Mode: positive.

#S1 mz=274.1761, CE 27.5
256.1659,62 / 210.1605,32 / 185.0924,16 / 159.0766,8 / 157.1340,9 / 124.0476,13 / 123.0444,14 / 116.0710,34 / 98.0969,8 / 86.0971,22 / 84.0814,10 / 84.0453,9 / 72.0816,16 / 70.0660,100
Tentative composition C12H24N3O4+. Likely class: Carboxylic acids and derivatives. (p = 0.88).
Peak formulas, by exact mass: m/z 256.1659 C12H22N3O3+; m/z 210.1605 C11H20N3O+; m/z 185.0924 C8H13N2O3+; m/z 159.0766 C6H11N2O3+; m/z 157.1340 C8H17N2O+; m/z 123.0444 C7H7O2+; m/z 116.0710 C5H10NO2+; m/z 98.0969 C6H12N+; m/z 86.0971 C5H12N+; m/z 84.0814 C5H10N+; m/z 84.0453 C4H6NO+; m/z 72.0816 C4H10N+; m/z 70.0660 C4H8N+

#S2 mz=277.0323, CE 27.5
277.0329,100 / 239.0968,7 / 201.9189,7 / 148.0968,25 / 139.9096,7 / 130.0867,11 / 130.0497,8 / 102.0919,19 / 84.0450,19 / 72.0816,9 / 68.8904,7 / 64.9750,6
Fragments with one fitting formula: 130.0497 C5H8NO3+, 84.0450 C4H6NO+, 72.0816 C4H10N+. Often a marker: 84.0450 (glutamate or glutamine fragment); isomers are possible.

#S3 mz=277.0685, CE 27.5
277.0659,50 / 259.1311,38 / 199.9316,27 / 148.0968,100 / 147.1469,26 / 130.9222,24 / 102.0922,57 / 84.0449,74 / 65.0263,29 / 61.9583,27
Fragments with one fitting formula: 148.0968 C6H14NO3+, 102.0922 C5H12NO+, 84.0449 C4H6NO+. Often a marker: 84.0449 (glutamate or glutamine fragment); isomers are possible.

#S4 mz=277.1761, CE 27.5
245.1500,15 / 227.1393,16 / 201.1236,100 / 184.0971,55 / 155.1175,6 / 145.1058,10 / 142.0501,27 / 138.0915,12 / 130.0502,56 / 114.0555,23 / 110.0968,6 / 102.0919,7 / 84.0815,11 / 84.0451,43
Tentative composition C12H25N2O5+. (p = 0.57).
Peak formulas, by exact mass: m/z 245.1500 C11H21N2O4+; m/z 227.1393 C11H19N2O3+; m/z 201.1236 C9H17N2O3+; m/z 184.0971 C9H14NO3+; m/z 155.1175 C8H15N2O+; m/z 142.0501 C6H8NO3+; m/z 138.0915 C8H12NO+; m/z 130.0502 C5H8NO3+; m/z 114.0555 C5H8NO2+; m/z 110.0968 C7H12N+; m/z 102.0919 C5H12NO+; m/z 84.0815 C5H10N+; m/z 84.0451 C4H6NO+

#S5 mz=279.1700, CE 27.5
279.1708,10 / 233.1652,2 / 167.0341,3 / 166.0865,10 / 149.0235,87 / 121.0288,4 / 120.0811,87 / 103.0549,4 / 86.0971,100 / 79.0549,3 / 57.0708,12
Tentatively H-Ile-Phe, CCC(C)C(N)C(=O)NC(Cc1ccccc1)C(=O)O or a related isomer (C15H22N2O3, [M+H]+). Likely class: Carboxylic acids and derivatives. (p = 0.63).
Peak formulas, by exact mass: m/z 279.1708 C15H23N2O3+ (precursor); m/z 166.0865 C9H12NO2+; m/z 149.0235 C8H5O3+; m/z 120.0811 C8H10N+; m/z 86.0971 C5H12N+; m/z 57.0708 C4H9+
Possible structures for C15H22N2O3 [M+H]+ (probability): H-Leu-Phe-OH, CC(C)CC(N)C(=O)NC(Cc1ccccc1)C(=O)O 0.12; H-Phe-Leu-OH, CC(C)CC(NC(=O)C(N)Cc1ccccc1)C(=O)O 0.06; H-Ile-Phe, CCC(C)C(N)C(=O)NC(Cc1ccccc1)C(=O)O 0.05; Phenylalanylisoleucine, CCC(C)C(NC(=O)C(N)Cc1ccccc1)C(=O)O 0.03; not listed 0.74

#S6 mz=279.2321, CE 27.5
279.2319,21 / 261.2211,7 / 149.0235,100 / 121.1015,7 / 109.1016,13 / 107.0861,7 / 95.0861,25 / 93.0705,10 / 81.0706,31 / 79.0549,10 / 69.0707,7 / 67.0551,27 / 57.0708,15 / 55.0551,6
Ion formula C18H31O2+; adduct and structure open. (p = 1.00).
Peak formulas, by exact mass: m/z 279.2319 C18H31O2+ (precursor); m/z 261.2211 C18H29O+; m/z 121.1015 C9H13+; m/z 109.1016 C8H13+; m/z 107.0861 C8H11+; m/z 95.0861 C7H11+; m/z 93.0705 C7H9+; m/z 81.0706 C6H9+; m/z 79.0549 C6H7+; m/z 69.0707 C5H9+; m/z 67.0551 C5H7+; m/z 57.0708 C4H9+; m/z 55.0551 C4H7+

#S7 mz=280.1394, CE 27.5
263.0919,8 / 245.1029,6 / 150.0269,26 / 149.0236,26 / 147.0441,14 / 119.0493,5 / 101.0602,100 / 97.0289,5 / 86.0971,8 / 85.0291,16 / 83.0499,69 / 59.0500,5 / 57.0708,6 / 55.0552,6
Tentatively CC(C)=CC(=O)OC1OC(CO)C(O)C(O)C1O or a related isomer (C11H18O7, [M+NH4]+). (p = 0.50).
Peak formulas, by exact mass: m/z 245.1029 C11H17O6+; m/z 149.0236 C8H5O3+; m/z 147.0441 C9H7O2+; m/z 119.0493 C8H7O+; m/z 101.0602 C5H9O2+; m/z 97.0289 C5H5O2+; m/z 85.0291 C4H5O2+; m/z 83.0499 C5H7O+; m/z 59.0500 C3H7O+; m/z 57.0708 C4H9+; m/z 55.0552 C4H7+
Possible structures for C11H18O7 [M+NH4]+ (probability): CC(C)=CC(=O)OC1OC(CO)C(O)C(O)C1O 0.18; not listed 0.82

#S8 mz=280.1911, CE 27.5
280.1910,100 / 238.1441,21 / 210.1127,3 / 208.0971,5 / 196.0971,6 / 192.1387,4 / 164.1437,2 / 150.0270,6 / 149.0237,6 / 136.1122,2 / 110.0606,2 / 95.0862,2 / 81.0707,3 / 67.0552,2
Ion C16H26NO3+, likely [M+H]+ of C16H25NO3; structure open. (p = 0.73).
Peak formulas, by exact mass: m/z 280.1910 C16H26NO3+ (precursor); m/z 238.1441 C13H20NO3+; m/z 210.1127 C11H16NO3+; m/z 208.0971 C11H14NO3+; m/z 196.0971 C10H14NO3+; m/z 192.1387 C12H18NO+; m/z 164.1437 C11H18N+; m/z 149.0237 C8H5O3+; m/z 136.1122 C9H14N+; m/z 110.0606 C6H8NO+; m/z 95.0862 C7H11+; m/z 81.0707 C6H9+; m/z 67.0552 C5H7+

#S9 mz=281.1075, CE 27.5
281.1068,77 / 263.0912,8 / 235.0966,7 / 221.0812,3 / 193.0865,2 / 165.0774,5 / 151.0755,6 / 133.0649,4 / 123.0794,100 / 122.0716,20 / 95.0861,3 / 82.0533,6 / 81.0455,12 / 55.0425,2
[M+H]+ of C12H16N4O2S; best candidate, uncertain: Cc1ncc(Cn2c(C)c(CCO)sc2=O)c(N)n1. (p = 0.64).
Peak formulas, by exact mass: m/z 281.1068 C12H17N4O2S+ (precursor); m/z 165.0774 C7H9N4O+; m/z 151.0755 C9H11O2+; m/z 123.0794 C6H9N3+•; m/z 122.0716 C6H8N3+; m/z 81.0455 C4H5N2+
Possible structures for C12H16N4O2S [M+H]+ (probability): Cc1ncc(Cn2c(C)c(CCO)sc2=O)c(N)n1 0.64; not listed 0.36

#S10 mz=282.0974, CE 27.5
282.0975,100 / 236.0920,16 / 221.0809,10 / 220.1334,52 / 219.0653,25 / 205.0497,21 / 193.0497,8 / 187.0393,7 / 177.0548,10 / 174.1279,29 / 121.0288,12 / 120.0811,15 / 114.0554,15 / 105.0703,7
Tentative composition C13H16NO6+. (p = 0.83).
Peak formulas, by exact mass: m/z 282.0975 C13H16NO6+ (precursor); m/z 236.0920 C12H14NO4+; m/z 221.0809 C12H13O4+; m/z 219.0653 C12H11O4+; m/z 205.0497 C11H9O4+; m/z 193.0497 C10H9O4+; m/z 187.0393 C11H7O3+; m/z 177.0548 C10H9O3+; m/z 121.0288 C7H5O2+; m/z 120.0811 C8H10N+; m/z 114.0554 C5H8NO2+; m/z 105.0703 C8H9+

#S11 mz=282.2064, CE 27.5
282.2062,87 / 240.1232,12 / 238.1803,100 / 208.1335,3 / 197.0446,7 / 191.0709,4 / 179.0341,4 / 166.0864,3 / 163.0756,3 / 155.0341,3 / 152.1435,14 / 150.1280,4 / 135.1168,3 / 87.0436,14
Tentative composition C16H28NO3+. (p = 0.79).
Peak formulas, by exact mass: m/z 282.2062 C16H28NO3+ (precursor); m/z 238.1803 C14H24NO2+; m/z 152.1435 C10H18N+; m/z 87.0436 C4H7O2+

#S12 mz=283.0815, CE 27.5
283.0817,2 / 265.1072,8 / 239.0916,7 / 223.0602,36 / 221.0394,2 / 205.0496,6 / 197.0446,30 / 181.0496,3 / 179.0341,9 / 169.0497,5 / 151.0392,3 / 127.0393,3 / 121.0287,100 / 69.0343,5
Tentative composition C13H15O7+. (p = 0.82).
Peak formulas, by exact mass: m/z 283.0817 C13H15O7+ (precursor); m/z 239.0916 C12H15O5+; m/z 223.0602 C11H11O5+; m/z 205.0496 C11H9O4+; m/z 197.0446 C9H9O5+; m/z 179.0341 C9H7O4+; m/z 169.0497 C8H9O4+; m/z 121.0287 C7H5O2+; m/z 69.0343 C4H5O+

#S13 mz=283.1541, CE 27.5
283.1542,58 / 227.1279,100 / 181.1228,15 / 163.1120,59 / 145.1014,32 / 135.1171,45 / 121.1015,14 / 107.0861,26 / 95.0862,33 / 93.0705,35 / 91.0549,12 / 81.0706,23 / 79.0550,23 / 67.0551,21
Ion C15H23O5+, likely [M+H]+ of C15H22O5; structure open. (p = 0.81).
Peak formulas, by exact mass: m/z 283.1542 C15H23O5+ (precursor); m/z 227.1279 C12H19O4+; m/z 181.1228 C11H17O2+; m/z 163.1120 C11H15O+; m/z 145.1014 C11H13+; m/z 135.1171 C10H15+; m/z 121.1015 C9H13+; m/z 107.0861 C8H11+; m/z 95.0862 C7H11+; m/z 93.0705 C7H9+; m/z 91.0549 C7H7+; m/z 81.0706 C6H9+; m/z 79.0550 C6H7+; m/z 67.0551 C5H7+

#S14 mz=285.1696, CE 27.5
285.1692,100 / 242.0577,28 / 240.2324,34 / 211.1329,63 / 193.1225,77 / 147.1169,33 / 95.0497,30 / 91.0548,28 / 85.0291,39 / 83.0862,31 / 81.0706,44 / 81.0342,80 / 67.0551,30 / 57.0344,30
Ion C15H25O5+, likely [M+H]+ of C15H24O5; structure open. Likely class: Fatty Acyls. (p = 0.72).
Peak formulas, by exact mass: m/z 285.1692 C15H25O5+ (precursor); m/z 211.1329 C12H19O3+; m/z 193.1225 C12H17O2+; m/z 147.1169 C11H15+; m/z 95.0497 C6H7O+; m/z 91.0548 C7H7+; m/z 85.0291 C4H5O2+; m/z 83.0862 C6H11+; m/z 81.0706 C6H9+; m/z 81.0342 C5H5O+; m/z 67.0551 C5H7+; m/z 57.0344 C3H5O+
Possible structures for C15H24O5 [M+H]+ (probability): O=C(CCCCCCCc1ccco1)OCC(O)CO (in silico) 0.11; CCC=CCC1C(=O)CCC1CC(=O)OCC(O)CO 0.10; not listed 0.79

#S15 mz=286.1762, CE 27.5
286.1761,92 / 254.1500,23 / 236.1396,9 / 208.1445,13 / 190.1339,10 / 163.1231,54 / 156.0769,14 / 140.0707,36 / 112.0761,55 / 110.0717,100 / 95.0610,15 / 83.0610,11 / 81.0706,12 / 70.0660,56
Ion C13H24N3O4+, likely [M+H]+ of C13H23N3O4; structure open. Likely class: Carboxylic acids and derivatives. (p = 0.79).
Peak formulas, by exact mass: m/z 286.1761 C13H24N3O4+ (precursor); m/z 254.1500 C12H20N3O3+; m/z 236.1396 C12H18N3O2+; m/z 208.1445 C11H18N3O+; m/z 190.1339 C11H16N3+; m/z 163.1231 C10H15N2+; m/z 156.0769 C6H10N3O2+; m/z 140.0707 C7H10NO2+; m/z 112.0761 C6H10NO+; m/z 110.0717 C5H8N3+; m/z 95.0610 C5H7N2+; m/z 83.0610 C4H7N2+; m/z 81.0706 C6H9+; m/z 70.0660 C4H8N+

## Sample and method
Organism listed for the study: Pleuropterus multiflorus
MS platform: Q Exactive
Data set: Reference metabolome of Pleuropterus multiflorus, several tissues, redundant spectra removed
